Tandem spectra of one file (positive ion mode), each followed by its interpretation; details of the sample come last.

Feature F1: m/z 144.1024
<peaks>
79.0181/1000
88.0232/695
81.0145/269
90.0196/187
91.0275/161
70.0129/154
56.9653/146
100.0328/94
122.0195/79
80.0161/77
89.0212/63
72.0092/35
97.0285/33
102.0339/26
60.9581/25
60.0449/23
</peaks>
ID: Best ion formula, uncertain: C7H14NO2+. Some main peaks are unassigned, so the spectrum may be mixed. Eluted at 0.4 min.

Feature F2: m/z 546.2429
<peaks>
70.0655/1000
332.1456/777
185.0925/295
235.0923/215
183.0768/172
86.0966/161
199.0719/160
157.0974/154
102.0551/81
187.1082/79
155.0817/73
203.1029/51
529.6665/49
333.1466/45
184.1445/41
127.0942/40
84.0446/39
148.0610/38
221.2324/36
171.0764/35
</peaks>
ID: C22H36N5O11+; most likely C22H35N5O11 as [M+H]+. No structure assigned. A better scan would help confirm this. Eluted at 1.6 min.
Assigned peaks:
70.0655: C4H8N+
86.0966: C5H12N+
102.0551: C4H8NO2+
155.0817: C7H11N2O2+
157.0974: C7H13N2O2+
183.0768: C8H11N2O3+
184.1445: C9H18N3O+
185.0925: C8H13N2O3+
187.1082: C8H15N2O3+
199.0719: C8H11N2O4+
203.1029: C8H15N2O4+
235.0923: C8H15N2O6+
332.1456: C13H22N3O7+
Candidates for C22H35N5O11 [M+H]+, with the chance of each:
CC(C)C(NC(=O)C(N)CC(=O)O)C(=O)N1CCCC1C(=O)NC(CO)C(=O)NC(CCC(=O)O)C(=O)O (in silico) (15%)
none of these (85%)

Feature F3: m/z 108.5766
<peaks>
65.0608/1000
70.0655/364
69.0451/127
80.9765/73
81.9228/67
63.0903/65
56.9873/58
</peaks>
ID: No confident match or formula. Eluted at 0.5 min.

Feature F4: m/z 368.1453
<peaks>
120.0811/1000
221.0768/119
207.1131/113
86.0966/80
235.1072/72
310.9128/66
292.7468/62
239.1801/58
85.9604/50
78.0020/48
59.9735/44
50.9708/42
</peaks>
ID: Tentatively Phe-Ser-Asp, NC(Cc1ccccc1)C(=O)NC(CO)C(=O)NC(CC(=O)O)C(=O)O or a related isomer (C16H21N3O7, [M+H]+). Eluted at 1.4 min.
Assigned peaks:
86.0966: C5H12N+
120.0811: C8H10N+
207.1131: C11H15N2O2+
221.0768: C7H13N2O6+
235.1072: C12H15N2O3+
Candidates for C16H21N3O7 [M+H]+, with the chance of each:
Phe-Ser-Asp, NC(Cc1ccccc1)C(=O)NC(CO)C(=O)NC(CC(=O)O)C(=O)O (54%)
none of these (46%)

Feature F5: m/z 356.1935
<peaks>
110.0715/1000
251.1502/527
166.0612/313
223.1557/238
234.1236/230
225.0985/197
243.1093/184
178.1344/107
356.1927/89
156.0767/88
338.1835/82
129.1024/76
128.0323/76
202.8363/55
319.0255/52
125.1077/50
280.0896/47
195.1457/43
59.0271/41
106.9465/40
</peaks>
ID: Tentatively CC(C)CC(N)C(=O)NC(Cc1cnc[nH]1)C(=O)NC(CO)C(=O)O or a related isomer (C15H25N5O5, [M+H]+). Eluted at 0.6 min.
Assigned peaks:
110.0715: C5H8N3+
125.1077: C7H13N2+
129.1024: C6H13N2O+
156.0767: C6H10N3O2+
166.0612: C7H8N3O2+
178.1344: C10H16N3+
195.1457: C6H19N4O3+
223.1557: C11H19N4O+
225.0985: C9H13N4O3+
234.1236: C12H16N3O2+
243.1093: C9H15N4O4+
251.1502: C12H19N4O2+
338.1835: C15H24N5O4+ (loss of H2O)
356.1927: precursor
Candidates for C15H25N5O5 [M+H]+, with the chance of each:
CC(C)CC(N)C(=O)NC(Cc1cnc[nH]1)C(=O)NC(CO)C(=O)O (24%)
none of these (76%)

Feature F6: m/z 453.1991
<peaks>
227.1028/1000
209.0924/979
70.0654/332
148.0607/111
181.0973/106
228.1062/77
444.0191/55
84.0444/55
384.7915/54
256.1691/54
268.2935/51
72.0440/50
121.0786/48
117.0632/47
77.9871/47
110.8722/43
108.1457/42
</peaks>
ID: Best ion formula, uncertain: C20H29N4O8+. Eluted at 1.4 min.
Assigned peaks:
70.0654: C4H8N+
72.0440: C3H6NO+
84.0444: C4H6NO+
148.0607: C5H10NO4+
181.0973: C9H13N2O2+
209.0924: C10H13N2O3+
227.1028: C10H15N2O4+

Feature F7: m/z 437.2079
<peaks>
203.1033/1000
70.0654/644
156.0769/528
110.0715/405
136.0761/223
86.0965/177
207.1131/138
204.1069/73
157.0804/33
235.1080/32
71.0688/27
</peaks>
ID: By mass alone: 156.0769 C6H10N3O2+, 136.0761 C8H10NO+, 110.0715 C5H8N3+, 86.0965 C5H12N+, 70.0654 C4H8N+. Eluted at 1.5 min.

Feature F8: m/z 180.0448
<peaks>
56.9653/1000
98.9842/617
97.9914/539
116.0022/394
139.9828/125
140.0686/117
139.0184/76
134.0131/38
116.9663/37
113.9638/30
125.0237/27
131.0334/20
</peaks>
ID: Probably not a sample metabolite as such: calcium adduct ion, CaC6H10N3O+. Eluted at 1.3 min.

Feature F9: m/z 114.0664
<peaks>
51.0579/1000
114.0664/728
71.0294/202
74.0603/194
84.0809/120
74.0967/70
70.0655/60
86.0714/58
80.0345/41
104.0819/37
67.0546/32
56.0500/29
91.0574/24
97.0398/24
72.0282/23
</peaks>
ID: Best ion formula, uncertain: C4H8N3O+. Some main peaks are unassigned, so the spectrum may be mixed. Eluted at 0.5 min.

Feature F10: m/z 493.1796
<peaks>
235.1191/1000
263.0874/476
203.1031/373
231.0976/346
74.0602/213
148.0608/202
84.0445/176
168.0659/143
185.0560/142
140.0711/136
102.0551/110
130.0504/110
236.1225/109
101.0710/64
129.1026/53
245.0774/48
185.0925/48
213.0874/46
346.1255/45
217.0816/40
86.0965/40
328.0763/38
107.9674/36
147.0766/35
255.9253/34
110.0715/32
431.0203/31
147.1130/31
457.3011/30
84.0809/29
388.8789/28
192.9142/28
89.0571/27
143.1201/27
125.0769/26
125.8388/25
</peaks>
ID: By mass alone: 168.0659 C8H10NO3+, 148.0608 C5H10NO4+, 140.0711 C7H10NO2+, 130.0504 C5H8NO3+, 129.1026 C6H13N2O+, 102.0551 C4H8NO2+, 101.0710 C4H9N2O+, 84.0445 C4H6NO+, 74.0602 C3H8NO+. Eluted at 0.6 min.

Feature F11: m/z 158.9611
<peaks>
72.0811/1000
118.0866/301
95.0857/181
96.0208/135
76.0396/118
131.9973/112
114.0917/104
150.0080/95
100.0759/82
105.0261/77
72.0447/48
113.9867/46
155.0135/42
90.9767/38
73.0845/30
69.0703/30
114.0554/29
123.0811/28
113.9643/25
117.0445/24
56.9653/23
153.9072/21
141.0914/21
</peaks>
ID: Unassigned. Eluted at 0.1 min.

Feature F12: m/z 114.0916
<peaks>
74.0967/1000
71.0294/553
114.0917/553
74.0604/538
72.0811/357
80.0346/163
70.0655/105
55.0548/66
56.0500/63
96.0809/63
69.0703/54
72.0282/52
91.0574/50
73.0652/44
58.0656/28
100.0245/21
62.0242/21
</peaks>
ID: C6H12NO+; most likely C6H11NO as [M+H]+. No structure assigned. Eluted at 0.2 min.
Assigned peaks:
55.0548: C4H7+ (loss of C2H5NO)
56.0500: C3H6N+ (loss of C3H6O)
69.0703: C5H9+ (loss of CH3NO)
70.0655: C4H8N+ (loss of C2H4O)
72.0811: C4H10N+ (loss of C2H2O)
73.0652: C4H9O+ (loss of C2H3N)
74.0604: C3H8NO+ (loss of C3H4)
96.0809: C6H10N+ (loss of H2O)
114.0917: precursor

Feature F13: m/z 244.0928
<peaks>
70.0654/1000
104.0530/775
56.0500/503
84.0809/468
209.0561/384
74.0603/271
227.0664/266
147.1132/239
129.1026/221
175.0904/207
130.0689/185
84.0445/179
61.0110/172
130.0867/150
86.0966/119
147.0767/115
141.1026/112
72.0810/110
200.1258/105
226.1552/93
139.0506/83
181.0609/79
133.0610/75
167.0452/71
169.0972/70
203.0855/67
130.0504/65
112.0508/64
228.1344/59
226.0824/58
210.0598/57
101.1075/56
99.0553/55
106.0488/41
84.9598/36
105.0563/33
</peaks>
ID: Best ion formula, uncertain: C9H14N3O5+. Eluted at 0.6 min.
Assigned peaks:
56.0500: C3H6N+
70.0654: C4H8N+
72.0810: C4H10N+
74.0603: C3H8NO+
84.0445: C4H6NO+
84.0809: C5H10N+
86.0966: C5H12N+
99.0553: C4H7N2O+
112.0508: C4H6N3O+
129.1026: C6H13N2O+
130.0504: C5H8NO3+
130.0867: C6H12NO2+
133.0610: C4H9N2O3+
139.0506: C6H7N2O2+
141.1026: C7H13N2O+
147.0767: C5H11N2O3+ (loss of C4H3NO2)
167.0452: C7H7N2O3+ (loss of C2H7NO2)
169.0972: C8H13N2O2+ (loss of CHNO3)
181.0609: C8H9N2O3+ (loss of CH5NO2)
209.0561: C9H9N2O4+ (loss of H2O + NH3)
226.0824: C9H12N3O4+ (loss of H2O)
227.0664: C9H11N2O5+ (loss of NH3)

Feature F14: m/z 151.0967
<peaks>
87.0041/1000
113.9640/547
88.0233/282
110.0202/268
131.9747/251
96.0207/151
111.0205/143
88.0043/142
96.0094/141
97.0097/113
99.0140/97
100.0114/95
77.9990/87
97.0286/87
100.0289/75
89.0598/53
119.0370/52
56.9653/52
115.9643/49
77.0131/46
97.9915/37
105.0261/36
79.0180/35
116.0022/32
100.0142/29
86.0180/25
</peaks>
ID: Best ion formula, uncertain: C6H15O4+. Some main peaks are unassigned, so the spectrum may be mixed. Eluted at 1.4 min.

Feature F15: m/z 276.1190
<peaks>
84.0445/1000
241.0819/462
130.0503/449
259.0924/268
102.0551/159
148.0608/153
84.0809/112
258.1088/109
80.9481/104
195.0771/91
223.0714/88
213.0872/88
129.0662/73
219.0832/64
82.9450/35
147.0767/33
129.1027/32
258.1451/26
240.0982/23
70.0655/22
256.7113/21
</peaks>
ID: Tentatively gamma-Glutamylglutamine, NC(=O)CCC(NC(=O)CCC(N)C(=O)O)C(=O)O or a related isomer (C10H17N3O6, [M+H]+). Eluted at 0.5 min.
Assigned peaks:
84.0445: C4H6NO+
84.0809: C5H10N+
102.0551: C4H8NO2+
129.0662: C5H9N2O2+
130.0503: C5H8NO3+
148.0608: C5H10NO4+
195.0771: C9H11N2O3+ (loss of CH7NO3)
213.0872: C9H13N2O4+ (loss of CH5NO2)
223.0714: C10H11N2O4+ (loss of 2 H2O + NH3)
241.0819: C10H13N2O5+ (loss of H2O + NH3)
258.1088: C10H16N3O5+ (loss of H2O)
259.0924: C10H15N2O6+ (loss of NH3)
Candidates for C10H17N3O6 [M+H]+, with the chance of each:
Gln-Glu, NC(=O)CCC(N)C(=O)NC(CCC(=O)O)C(=O)O (7%)
Glu-Gln, NC(=O)CCC(NC(=O)C(N)CCC(=O)O)C(=O)O (7%)
gamma-Glutamylglutamine, NC(=O)CCC(NC(=O)CCC(N)C(=O)O)C(=O)O (6%)
none of these (80%)

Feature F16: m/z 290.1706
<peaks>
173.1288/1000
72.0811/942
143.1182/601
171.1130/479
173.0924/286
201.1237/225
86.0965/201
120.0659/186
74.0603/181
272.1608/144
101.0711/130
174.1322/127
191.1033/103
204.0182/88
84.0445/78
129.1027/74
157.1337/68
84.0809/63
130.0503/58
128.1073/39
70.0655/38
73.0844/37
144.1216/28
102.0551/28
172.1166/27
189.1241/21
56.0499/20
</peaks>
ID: Tentatively Val-Ala-Thr, CC(NC(=O)C(N)C(C)C)C(=O)NC(C(=O)O)C(C)O or a related isomer (C12H23N3O5, [M+H]+). Eluted at 0.7 min.
Assigned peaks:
72.0811: C4H10N+
74.0603: C3H8NO+
84.0445: C4H6NO+
84.0809: C5H10N+
86.0965: C5H12N+
101.0711: C4H9N2O+
120.0659: C4H10NO3+
129.1027: C6H13N2O+
130.0503: C5H8NO3+
143.1182: C7H15N2O+
157.1337: C8H17N2O+
171.1130: C8H15N2O2+
173.0924: C7H13N2O3+
173.1288: C8H17N2O2+
191.1033: C7H15N2O4+ (loss of C5H9NO)
201.1237: C9H17N2O3+ (loss of C3H7NO2)
272.1608: C12H22N3O4+ (loss of H2O)
Candidates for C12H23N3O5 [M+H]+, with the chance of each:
Val-Ala-Thr, CC(NC(=O)C(N)C(C)C)C(=O)NC(C(=O)O)C(C)O (35%)
none of these (65%)

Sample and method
Species: Staphylococcus aureus
Instrument: Q Exactive
Preparation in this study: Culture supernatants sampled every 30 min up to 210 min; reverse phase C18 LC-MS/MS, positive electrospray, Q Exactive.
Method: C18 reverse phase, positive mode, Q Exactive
Medium: cation-adjusted Mueller-Hinton broth
Material: culture supernatant
Time: 180 min
Data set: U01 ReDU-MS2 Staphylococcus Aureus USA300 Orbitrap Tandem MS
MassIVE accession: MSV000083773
